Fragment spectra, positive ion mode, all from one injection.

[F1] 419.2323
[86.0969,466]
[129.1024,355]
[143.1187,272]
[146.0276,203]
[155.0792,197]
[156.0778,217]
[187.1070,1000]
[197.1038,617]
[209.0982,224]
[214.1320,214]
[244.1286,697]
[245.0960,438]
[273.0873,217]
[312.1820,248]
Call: Fragments with one fitting formula: 143.1187 C7H15N2O+, 86.0969 C5H12N+. It comes off at 2.0 min.

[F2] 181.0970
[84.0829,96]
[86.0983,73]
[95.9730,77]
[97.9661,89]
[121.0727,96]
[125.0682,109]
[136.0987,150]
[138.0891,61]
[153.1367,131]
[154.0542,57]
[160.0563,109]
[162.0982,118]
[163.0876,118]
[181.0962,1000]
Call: Ion formula probably C9H13N2O2+. May be an in-source fragment. It comes off at 2.1 min.

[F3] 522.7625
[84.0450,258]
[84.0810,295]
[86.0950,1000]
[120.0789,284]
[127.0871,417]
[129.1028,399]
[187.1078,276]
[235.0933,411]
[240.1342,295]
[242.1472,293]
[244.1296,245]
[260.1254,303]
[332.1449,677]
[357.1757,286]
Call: Fragments with one fitting formula: 129.1028 C6H13N2O+, 127.0871 C6H11N2O+, 86.0950 C5H12N+, 84.0810 C5H10N+, 84.0450 C4H6NO+. It comes off at 2.1 min.

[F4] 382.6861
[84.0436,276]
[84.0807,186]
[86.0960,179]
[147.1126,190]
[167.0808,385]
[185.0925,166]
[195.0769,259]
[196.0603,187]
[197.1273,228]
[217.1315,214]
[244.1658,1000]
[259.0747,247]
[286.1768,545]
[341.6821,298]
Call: Fragments with one fitting formula: 86.0960 C5H12N+, 84.0807 C5H10N+. It comes off at 2.0 min.

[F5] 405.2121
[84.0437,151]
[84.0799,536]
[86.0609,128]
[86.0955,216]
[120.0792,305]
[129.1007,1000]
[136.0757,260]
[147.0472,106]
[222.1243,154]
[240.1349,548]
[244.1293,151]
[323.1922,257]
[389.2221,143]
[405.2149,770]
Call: Ion formula probably C20H29N4O5+. A better scan would help confirm this. Estimated probability 0.78. It comes off at 2.1 min.
Peak formulas, by exact mass: 84.0437: C4H6NO+ | 84.0799: C5H10N+ | 86.0609: C4H8NO+ | 86.0955: C5H12N+ | 129.1007: C6H13N2O+ | 136.0757: C8H10NO+ | 244.1293: C10H18N3O4+ (loss of C10H11NO) | 405.2149: precursor

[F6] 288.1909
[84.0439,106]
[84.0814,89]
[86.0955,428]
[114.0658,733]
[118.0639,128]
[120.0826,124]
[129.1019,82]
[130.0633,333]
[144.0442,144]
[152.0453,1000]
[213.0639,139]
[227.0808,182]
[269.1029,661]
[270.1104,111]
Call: C13H26N3O4+; most likely C13H25N3O4 as [M+H]+. No structure assigned. A better scan would help confirm this. Estimated probability 0.80. It comes off at 2.1 min.
Possible structures for C13H25N3O4 [M+H]+ (probability): Gly-Val-Ile, CCC(C)C(NC(=O)C(NC(=O)CN)C(C)C)C(=O)O 0.15 | Gly-Val-Leu, CC(C)CC(NC(=O)C(NC(=O)CN)C(C)C)C(=O)O 0.06 | Val-Gly-Ile, CCC(C)C(NC(=O)CNC(=O)C(N)C(C)C)C(=O)O 0.06 | Gly-Ile-Val, CCC(C)C(NC(=O)CN)C(=O)NC(C(=O)O)C(C)C 0.05 | none of these 0.68
Peak formulas, by exact mass: 84.0439: C4H6NO+ | 84.0814: C5H10N+ | 86.0955: C5H12N+ | 114.0658: C4H8N3O+ (loss of C9H18O3) | 118.0639: C8H8N+ (loss of C5H18N2O4) | 129.1019: C6H13N2O+ (loss of C7H13NO3) | 144.0442: C9H6NO+ (loss of C4H20N2O3) | 152.0453: C6H6N3O2+ (loss of C7H20O2)

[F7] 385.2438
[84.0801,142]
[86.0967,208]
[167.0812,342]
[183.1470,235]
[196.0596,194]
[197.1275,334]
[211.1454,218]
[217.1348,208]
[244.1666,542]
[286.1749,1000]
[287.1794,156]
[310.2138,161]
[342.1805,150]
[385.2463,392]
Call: Ion formula probably C18H33N4O5+. Estimated probability 0.59. It comes off at 2.0 min.
Peak formulas, by exact mass: 84.0801: C5H10N+ | 86.0967: C5H12N+ | 167.0812: C8H11N2O2+ | 196.0596: C9H10NO4+ (loss of C9H23N3O) | 197.1275: C10H17N2O2+ (loss of C8H16N2O3) | 286.1749: C13H24N3O4+ (loss of C5H9NO) | 385.2463: precursor

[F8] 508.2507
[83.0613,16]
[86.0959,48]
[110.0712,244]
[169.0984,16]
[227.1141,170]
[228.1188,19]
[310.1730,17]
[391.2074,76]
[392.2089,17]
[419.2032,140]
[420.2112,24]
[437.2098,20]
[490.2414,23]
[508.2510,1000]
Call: C22H34N7O7+; most likely C22H33N7O7 as [M+H]+. No structure assigned. Likely class: Polypeptides. Estimated probability 0.89. It comes off at 2.0 min.
Possible structures for C22H33N7O7 [M+H]+ (probability): CCC(C)C(NC(=O)CNC(=O)C1CCC(=O)N1)C(=O)NC(Cc1cnc[nH]1)C(=O)NC(C)C(=O)O (in silico) 0.21 | none of these 0.79
Peak formulas, by exact mass: 83.0613: C4H7N2+ | 86.0959: C5H12N+ | 110.0712: C5H8N3+ | 227.1141: C9H15N4O3+ | 391.2074: C18H27N6O4+ (loss of C4H7NO3) | 419.2032: C19H27N6O5+ (loss of C3H7NO2) | 437.2098: C19H29N6O6+ (loss of C3H5NO) | 490.2414: C22H32N7O6+ (loss of H2O) | 508.2510: precursor

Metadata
Source given for the study: Homo sapiens
Acquired on: maXis
Setting: aerobic
Extract: SPE, 100% methanol elution
Material: culture supernatant
Method: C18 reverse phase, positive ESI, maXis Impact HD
Medium: reinforced clostridial medium
Study: HMP cultures full set
Keywords: bacteria, cultures, gut
